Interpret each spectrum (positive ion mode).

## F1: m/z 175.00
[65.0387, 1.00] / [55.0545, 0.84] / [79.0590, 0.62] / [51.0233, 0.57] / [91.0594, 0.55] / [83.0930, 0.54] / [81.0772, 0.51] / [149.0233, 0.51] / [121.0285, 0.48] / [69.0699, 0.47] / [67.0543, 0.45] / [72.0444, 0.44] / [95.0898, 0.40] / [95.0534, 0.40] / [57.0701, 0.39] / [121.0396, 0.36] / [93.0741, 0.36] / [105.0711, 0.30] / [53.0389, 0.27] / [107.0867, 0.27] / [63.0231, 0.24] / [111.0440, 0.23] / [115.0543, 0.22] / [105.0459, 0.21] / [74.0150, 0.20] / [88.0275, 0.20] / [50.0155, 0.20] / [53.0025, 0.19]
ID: Likely inorganic or metal-containing ion. This scan alone may not settle the call. Confidence 0.78. Retention 234 s.

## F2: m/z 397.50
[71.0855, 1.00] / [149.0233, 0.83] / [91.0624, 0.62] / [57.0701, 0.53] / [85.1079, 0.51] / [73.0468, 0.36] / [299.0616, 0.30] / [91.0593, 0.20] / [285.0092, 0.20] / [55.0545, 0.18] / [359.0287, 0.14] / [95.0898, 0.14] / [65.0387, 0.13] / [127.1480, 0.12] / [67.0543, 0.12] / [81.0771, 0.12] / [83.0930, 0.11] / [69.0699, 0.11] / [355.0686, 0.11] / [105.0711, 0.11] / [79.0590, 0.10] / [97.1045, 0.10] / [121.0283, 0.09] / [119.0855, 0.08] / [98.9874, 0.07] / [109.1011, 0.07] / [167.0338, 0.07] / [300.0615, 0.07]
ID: Likely inorganic or metal-containing ion. This scan alone may not settle the call. Confidence 0.78. Retention 235 s.

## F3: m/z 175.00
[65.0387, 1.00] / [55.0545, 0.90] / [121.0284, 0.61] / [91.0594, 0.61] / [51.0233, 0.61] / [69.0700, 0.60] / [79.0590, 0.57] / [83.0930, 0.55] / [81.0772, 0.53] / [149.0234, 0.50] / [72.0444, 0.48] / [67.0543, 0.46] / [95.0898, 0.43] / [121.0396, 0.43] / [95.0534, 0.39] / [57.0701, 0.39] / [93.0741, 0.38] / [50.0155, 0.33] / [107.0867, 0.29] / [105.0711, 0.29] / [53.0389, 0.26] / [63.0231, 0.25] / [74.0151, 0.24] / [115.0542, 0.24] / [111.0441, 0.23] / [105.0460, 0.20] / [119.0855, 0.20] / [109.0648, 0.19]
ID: Likely inorganic or metal-containing ion. This scan alone may not settle the call. Confidence 0.78. Retention 235 s.

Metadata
Organism listed for the study: Air samples (PM2.5)
Mass spectrometer: Q Exactive HF-X
Preparation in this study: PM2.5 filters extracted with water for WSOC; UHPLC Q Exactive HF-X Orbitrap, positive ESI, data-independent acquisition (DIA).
Material: PM2.5 air particulate
Extract: water (water-soluble organic compounds)
Title: MCOH LC-Orbitrap HRMS ESI+ WSOC Dataset
Tags: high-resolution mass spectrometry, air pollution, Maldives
